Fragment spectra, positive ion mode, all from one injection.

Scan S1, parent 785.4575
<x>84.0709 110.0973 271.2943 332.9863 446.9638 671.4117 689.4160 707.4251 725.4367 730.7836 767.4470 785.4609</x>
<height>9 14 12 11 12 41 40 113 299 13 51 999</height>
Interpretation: Unknown. Elutes at 545 s.

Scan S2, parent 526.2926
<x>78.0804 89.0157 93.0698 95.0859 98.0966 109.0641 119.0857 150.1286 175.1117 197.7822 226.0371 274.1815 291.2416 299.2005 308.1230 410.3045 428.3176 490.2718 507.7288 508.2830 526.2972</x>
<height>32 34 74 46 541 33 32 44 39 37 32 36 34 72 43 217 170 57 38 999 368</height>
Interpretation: Small ions: 98.0966 C6H12N+, 93.0698 C7H9+. Elutes at 556 s.

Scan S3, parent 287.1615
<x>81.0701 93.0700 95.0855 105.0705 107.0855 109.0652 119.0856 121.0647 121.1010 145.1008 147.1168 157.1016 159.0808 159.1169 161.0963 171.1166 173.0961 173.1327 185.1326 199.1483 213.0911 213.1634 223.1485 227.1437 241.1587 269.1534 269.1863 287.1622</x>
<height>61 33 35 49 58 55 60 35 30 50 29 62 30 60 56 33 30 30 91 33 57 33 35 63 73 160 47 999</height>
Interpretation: Small ions: 173.1327 C13H17+, 159.1169 C12H15+, 147.1168 C11H15+, 121.1010 C9H13+, 121.0647 C8H9O+, 119.0856 C9H11+, 109.0652 C7H9O+, 107.0855 C8H11+, 105.0705 C8H9+, 95.0855 C7H11+, 93.0700 C7H9+, 81.0701 C6H9+. Elutes at 562 s.

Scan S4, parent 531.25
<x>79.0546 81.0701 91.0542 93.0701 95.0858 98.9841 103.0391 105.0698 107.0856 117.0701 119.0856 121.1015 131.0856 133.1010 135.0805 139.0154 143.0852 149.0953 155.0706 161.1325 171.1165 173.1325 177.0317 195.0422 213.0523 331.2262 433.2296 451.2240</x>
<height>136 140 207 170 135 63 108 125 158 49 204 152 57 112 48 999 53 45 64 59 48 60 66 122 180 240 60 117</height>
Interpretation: Small ions: 173.1325 C13H17+, 161.1325 C12H17+, 155.0706 C8H11O3+, 143.0852 C11H11+, 131.0856 C10H11+, 121.1015 C9H13+, 119.0856 C9H11+, 107.0856 C8H11+, 105.0698 C8H9+, 103.0391 C4H7O3+, 95.0858 C7H11+, 93.0701 C7H9+, 91.0542 C7H7+, 81.0701 C6H9+, 79.0546 C6H7+. Possible markers: 91.0542 (benzyl or tropylium). Elutes at 562 s.

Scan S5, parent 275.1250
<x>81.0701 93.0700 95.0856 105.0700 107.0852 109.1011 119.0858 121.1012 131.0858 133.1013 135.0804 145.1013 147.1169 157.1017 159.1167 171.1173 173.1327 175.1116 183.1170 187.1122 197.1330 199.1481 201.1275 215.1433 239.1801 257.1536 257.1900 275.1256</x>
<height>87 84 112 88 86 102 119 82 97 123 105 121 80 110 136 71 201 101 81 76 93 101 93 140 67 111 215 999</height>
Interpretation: Small ions: 173.1327 C13H17+, 159.1167 C12H15+, 147.1169 C11H15+, 135.0804 C9H11O+, 131.0858 C10H11+, 121.1012 C9H13+, 119.0858 C9H11+, 109.1011 C8H13+, 107.0852 C8H11+, 105.0700 C8H9+, 95.0856 C7H11+, 93.0700 C7H9+, 81.0701 C6H9+. Elutes at 569 s.

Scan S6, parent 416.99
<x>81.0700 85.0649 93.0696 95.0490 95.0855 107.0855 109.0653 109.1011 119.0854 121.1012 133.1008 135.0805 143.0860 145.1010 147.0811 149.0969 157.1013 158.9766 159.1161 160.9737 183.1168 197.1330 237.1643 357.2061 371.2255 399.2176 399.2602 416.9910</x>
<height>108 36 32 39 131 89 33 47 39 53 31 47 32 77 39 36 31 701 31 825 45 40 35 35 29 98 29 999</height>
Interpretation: Likely inorganic or metal-containing ion. This scan alone may not settle the call. (p = 0.78). Elutes at 570 s.

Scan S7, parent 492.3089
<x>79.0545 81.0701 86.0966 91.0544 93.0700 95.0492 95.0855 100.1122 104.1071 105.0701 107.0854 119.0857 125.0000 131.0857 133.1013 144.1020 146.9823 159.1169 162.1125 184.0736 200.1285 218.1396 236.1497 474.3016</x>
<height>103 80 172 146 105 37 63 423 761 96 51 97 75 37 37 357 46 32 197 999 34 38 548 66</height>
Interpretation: Small ions: 162.1125 C7H16NO3+, 144.1020 C7H14NO2+, 119.0857 C9H11+, 107.0854 C8H11+, 105.0701 C8H9+, 104.1071 C5H14NO+, 100.1122 C6H14N+, 95.0855 C7H11+, 93.0700 C7H9+, 91.0544 C7H7+, 86.0966 C5H12N+, 81.0701 C6H9+, 79.0545 C6H7+. Possible markers: 104.1071 (choline). Elutes at 573 s.

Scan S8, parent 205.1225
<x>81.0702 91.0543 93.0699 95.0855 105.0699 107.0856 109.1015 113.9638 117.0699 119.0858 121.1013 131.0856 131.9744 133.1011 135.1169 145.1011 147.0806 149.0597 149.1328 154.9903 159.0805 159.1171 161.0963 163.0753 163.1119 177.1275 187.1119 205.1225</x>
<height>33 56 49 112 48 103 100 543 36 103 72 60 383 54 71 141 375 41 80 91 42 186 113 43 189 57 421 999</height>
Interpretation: Small ions: 163.1119 C11H15O+, 159.1171 C12H15+, 149.1328 C11H17+, 135.1169 C10H15+, 131.0856 C10H11+, 121.1013 C9H13+, 119.0858 C9H11+, 117.0699 C9H9+, 109.1015 C8H13+, 107.0856 C8H11+, 105.0699 C8H9+, 95.0855 C7H11+, 93.0699 C7H9+, 91.0543 C7H7+, 81.0702 C6H9+. Elutes at 574 s.

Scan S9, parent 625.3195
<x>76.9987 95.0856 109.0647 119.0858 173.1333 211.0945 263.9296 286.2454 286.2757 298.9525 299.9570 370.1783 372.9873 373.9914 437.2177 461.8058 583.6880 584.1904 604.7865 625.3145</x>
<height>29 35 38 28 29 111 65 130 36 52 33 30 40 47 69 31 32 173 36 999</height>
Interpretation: Small ions: 119.0858 C9H11+, 109.0647 C7H9O+, 95.0856 C7H11+. Elutes at 577 s.

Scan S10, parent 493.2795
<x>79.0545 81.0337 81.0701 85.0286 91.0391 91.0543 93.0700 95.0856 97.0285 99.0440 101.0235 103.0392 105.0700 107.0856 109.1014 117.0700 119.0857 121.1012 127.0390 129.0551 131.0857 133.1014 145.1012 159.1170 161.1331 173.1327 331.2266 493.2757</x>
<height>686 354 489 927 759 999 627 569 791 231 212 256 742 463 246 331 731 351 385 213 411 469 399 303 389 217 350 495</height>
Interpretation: Small ions: 173.1327 C13H17+, 161.1331 C12H17+, 159.1170 C12H15+, 131.0857 C10H11+, 129.0551 C6H9O3+, 127.0390 C6H7O3+, 121.1012 C9H13+, 119.0857 C9H11+, 117.0700 C9H9+, 109.1014 C8H13+, 107.0856 C8H11+, 105.0700 C8H9+, 103.0392 C4H7O3+, 101.0235 C4H5O3+, 99.0440 C5H7O2+, 97.0285 C5H5O2+, 95.0856 C7H11+, 93.0700 C7H9+, 91.0543 C7H7+, 91.0391 C3H7O3+, 85.0286 C4H5O2+, 81.0701 C6H9+, 81.0337 C5H5O+, 79.0545 C6H7+. Possible markers: 91.0543 (benzyl or tropylium). Elutes at 579 s.

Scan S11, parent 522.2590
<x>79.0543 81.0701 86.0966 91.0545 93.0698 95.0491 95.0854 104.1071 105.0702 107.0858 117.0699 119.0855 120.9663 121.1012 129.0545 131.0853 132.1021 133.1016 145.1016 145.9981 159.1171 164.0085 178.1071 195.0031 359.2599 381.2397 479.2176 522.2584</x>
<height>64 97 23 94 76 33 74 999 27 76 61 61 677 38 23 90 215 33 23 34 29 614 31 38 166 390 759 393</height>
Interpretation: Small ions: 132.1021 C6H14NO2+, 131.0853 C10H11+, 119.0855 C9H11+, 117.0699 C9H9+, 107.0858 C8H11+, 104.1071 C5H14NO+, 95.0854 C7H11+, 93.0698 C7H9+, 91.0545 C7H7+, 81.0701 C6H9+, 79.0543 C6H7+. Possible markers: 104.1071 (choline). Elutes at 580 s.

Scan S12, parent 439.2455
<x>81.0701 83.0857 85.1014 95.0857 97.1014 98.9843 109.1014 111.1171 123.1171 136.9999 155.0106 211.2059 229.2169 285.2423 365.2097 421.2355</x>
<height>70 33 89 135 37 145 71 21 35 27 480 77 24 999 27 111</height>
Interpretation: Small ions: 109.1014 C8H13+, 95.0857 C7H11+, 85.1014 C6H13+, 81.0701 C6H9+. Elutes at 583 s.

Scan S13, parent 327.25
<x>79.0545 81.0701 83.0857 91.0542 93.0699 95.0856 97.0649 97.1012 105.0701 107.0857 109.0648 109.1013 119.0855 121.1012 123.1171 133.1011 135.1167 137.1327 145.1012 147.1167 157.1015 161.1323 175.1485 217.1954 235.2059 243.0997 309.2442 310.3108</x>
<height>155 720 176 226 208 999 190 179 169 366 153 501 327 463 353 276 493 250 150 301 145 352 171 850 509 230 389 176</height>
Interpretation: Small ions: 123.1171 C9H15+, 121.1012 C9H13+, 119.0855 C9H11+, 109.1013 C8H13+, 109.0648 C7H9O+, 107.0857 C8H11+, 105.0701 C8H9+, 97.1012 C7H13+, 97.0649 C6H9O+, 95.0856 C7H11+, 93.0699 C7H9+, 91.0542 C7H7+, 83.0857 C6H11+, 81.0701 C6H9+, 79.0545 C6H7+. Possible markers: 91.0542 (benzyl or tropylium). Elutes at 589 s.

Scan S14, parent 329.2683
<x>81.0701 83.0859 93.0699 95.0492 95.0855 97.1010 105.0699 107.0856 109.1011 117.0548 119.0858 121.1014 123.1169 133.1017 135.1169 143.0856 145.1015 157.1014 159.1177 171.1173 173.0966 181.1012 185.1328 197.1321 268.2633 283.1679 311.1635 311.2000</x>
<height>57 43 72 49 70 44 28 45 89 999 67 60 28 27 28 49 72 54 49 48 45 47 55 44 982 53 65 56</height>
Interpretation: Small ions: 121.1014 C9H13+, 119.0858 C9H11+, 117.0548 C5H9O3+, 109.1011 C8H13+, 95.0855 C7H11+, 93.0699 C7H9+, 81.0701 C6H9+. Elutes at 590 s.

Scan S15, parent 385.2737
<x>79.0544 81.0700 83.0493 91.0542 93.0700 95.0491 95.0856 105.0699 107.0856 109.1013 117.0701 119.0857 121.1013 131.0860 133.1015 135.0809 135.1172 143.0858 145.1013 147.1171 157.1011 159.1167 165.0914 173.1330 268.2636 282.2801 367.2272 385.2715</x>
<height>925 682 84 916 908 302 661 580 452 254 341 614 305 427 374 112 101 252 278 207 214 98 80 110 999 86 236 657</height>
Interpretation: Small ions: 173.1330 C13H17+, 165.0914 C10H13O2+, 159.1167 C12H15+, 147.1171 C11H15+, 143.0858 C11H11+, 135.1172 C10H15+, 135.0809 C9H11O+, 131.0860 C10H11+, 121.1013 C9H13+, 119.0857 C9H11+, 117.0701 C9H9+, 109.1013 C8H13+, 107.0856 C8H11+, 105.0699 C8H9+, 95.0856 C7H11+, 95.0491 C6H7O+, 93.0700 C7H9+, 91.0542 C7H7+, 83.0493 C5H7O+, 81.0700 C6H9+, 79.0544 C6H7+. Possible markers: 91.0542 (benzyl or tropylium). Elutes at 595 s.

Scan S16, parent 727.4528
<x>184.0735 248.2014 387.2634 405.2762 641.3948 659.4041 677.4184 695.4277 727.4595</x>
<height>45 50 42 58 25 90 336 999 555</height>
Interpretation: Unassigned. Elutes at 595 s.

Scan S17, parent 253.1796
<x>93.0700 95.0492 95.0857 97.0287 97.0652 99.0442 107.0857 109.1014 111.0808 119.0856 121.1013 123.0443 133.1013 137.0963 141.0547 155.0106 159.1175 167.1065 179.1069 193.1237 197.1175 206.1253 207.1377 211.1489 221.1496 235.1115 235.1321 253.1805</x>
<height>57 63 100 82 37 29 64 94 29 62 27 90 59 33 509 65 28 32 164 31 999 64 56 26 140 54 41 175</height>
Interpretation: Small ions: 141.0547 C7H9O3+, 123.0443 C7H7O2+, 119.0856 C9H11+, 109.1014 C8H13+, 107.0857 C8H11+, 97.0287 C5H5O2+, 95.0857 C7H11+, 95.0492 C6H7O+, 93.0700 C7H9+. Elutes at 597 s.

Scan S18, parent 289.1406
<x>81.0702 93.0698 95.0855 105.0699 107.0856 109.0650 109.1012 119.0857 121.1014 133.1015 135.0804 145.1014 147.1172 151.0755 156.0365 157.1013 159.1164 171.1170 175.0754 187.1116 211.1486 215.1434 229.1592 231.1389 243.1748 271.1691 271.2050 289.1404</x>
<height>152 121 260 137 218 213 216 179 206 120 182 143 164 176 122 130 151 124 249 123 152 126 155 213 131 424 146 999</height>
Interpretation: Small ions: 159.1164 C12H15+, 147.1172 C11H15+, 135.0804 C9H11O+, 121.1014 C9H13+, 119.0857 C9H11+, 109.1012 C8H13+, 109.0650 C7H9O+, 107.0856 C8H11+, 105.0699 C8H9+, 95.0855 C7H11+, 93.0698 C7H9+, 81.0702 C6H9+. Elutes at 600 s.

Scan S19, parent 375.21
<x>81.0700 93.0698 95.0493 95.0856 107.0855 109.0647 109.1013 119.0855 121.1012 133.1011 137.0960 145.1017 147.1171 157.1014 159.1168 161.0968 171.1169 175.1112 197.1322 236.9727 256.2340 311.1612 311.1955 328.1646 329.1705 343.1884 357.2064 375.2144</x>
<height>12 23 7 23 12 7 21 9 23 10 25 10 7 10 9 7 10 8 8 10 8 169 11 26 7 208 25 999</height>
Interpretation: Small ions: 137.0960 C9H13O+, 121.1012 C9H13+, 109.1013 C8H13+, 107.0855 C8H11+, 95.0856 C7H11+, 93.0698 C7H9+, 81.0700 C6H9+. Elutes at 605 s.

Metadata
Source given for the study: environmental samples
Acquired on: Q Exactive
Extract: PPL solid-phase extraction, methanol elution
Latitude and longitude as deposited: 34.85 N, 121.46 W
Method: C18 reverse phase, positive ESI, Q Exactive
Material: seawater dissolved organic matter
Data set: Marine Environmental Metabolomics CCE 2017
